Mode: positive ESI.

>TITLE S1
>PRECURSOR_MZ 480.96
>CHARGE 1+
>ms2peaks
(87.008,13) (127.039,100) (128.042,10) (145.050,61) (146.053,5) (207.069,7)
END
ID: Fragments with one fitting formula: 127.039 C6H7O3+, 87.008 C3H3O3+. Retention 494 s.

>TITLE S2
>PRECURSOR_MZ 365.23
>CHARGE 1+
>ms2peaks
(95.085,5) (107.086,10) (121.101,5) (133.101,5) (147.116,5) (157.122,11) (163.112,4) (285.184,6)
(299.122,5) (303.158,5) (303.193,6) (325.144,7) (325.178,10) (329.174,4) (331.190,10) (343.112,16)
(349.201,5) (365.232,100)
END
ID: Fragments with one fitting formula: 163.112 C11H15O+, 157.122 C9H17O2+, 147.116 C11H15+, 133.101 C10H13+, 121.101 C9H13+, 107.086 C8H11+, 95.085 C7H11+. Retention 496 s.

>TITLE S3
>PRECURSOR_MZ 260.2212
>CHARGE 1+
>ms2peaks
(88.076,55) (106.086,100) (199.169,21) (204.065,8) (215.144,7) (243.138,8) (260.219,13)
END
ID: Fragments with one fitting formula: 106.086 C4H12NO2+, 88.076 C4H10NO+. Retention 499 s.

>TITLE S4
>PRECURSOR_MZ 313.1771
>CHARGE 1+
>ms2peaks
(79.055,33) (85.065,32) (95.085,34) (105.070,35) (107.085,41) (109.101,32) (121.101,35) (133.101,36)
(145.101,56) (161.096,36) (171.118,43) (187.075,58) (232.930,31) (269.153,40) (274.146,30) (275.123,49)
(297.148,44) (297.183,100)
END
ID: Fragments with one fitting formula: 171.118 C13H15+, 145.101 C11H13+, 133.101 C10H13+, 121.101 C9H13+, 109.101 C8H13+, 107.085 C8H11+, 105.070 C8H9+, 95.085 C7H11+, 85.065 C5H9O+, 79.055 C6H7+. Retention 505 s.

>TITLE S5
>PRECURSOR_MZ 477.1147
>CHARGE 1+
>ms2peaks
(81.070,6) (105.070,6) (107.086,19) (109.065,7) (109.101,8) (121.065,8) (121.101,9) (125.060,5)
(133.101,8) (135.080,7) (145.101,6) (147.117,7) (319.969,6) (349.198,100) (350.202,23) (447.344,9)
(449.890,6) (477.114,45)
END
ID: Fragments with one fitting formula: 147.117 C11H15+, 145.101 C11H13+, 133.101 C10H13+, 125.060 C7H9O2+, 121.101 C9H13+, 121.065 C8H9O+, 109.101 C8H13+, 109.065 C7H9O+, 107.086 C8H11+, 105.070 C8H9+, 81.070 C6H9+. Retention 505 s.

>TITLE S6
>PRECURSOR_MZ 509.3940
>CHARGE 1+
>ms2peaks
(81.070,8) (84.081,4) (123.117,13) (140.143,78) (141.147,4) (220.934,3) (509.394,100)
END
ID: Fragments with one fitting formula: 140.143 C9H18N+, 123.117 C9H15+, 84.081 C5H10N+, 81.070 C6H9+. Retention 525 s.

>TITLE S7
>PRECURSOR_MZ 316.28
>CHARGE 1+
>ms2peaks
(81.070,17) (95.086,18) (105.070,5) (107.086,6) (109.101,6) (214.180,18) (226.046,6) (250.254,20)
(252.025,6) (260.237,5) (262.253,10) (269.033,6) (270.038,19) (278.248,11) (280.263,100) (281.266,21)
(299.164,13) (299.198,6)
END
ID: Fragments with one fitting formula: 109.101 C8H13+, 107.086 C8H11+, 105.070 C8H9+, 95.086 C7H11+, 81.070 C6H9+. Retention 536 s.

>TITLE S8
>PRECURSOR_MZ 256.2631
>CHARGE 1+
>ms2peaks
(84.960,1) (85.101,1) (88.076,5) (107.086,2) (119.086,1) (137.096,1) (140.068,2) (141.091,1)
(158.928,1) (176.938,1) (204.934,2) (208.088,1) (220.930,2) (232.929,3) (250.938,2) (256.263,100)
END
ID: Fragments with one fitting formula: 88.076 C4H10NO+, 85.101 C6H13+. Retention 540 s.

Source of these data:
Source given for the study: environmental samples
Mass spectrometer: Q Exactive
Study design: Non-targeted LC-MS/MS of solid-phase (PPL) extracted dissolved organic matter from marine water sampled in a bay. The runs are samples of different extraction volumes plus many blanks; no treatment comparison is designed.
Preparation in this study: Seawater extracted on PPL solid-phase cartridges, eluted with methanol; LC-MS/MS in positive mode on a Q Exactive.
Extract: PPL solid-phase extraction
Material: seawater dissolved organic matter
Method: positive mode
Title: Marine DOM Hawaii K-Bay Survey
Repository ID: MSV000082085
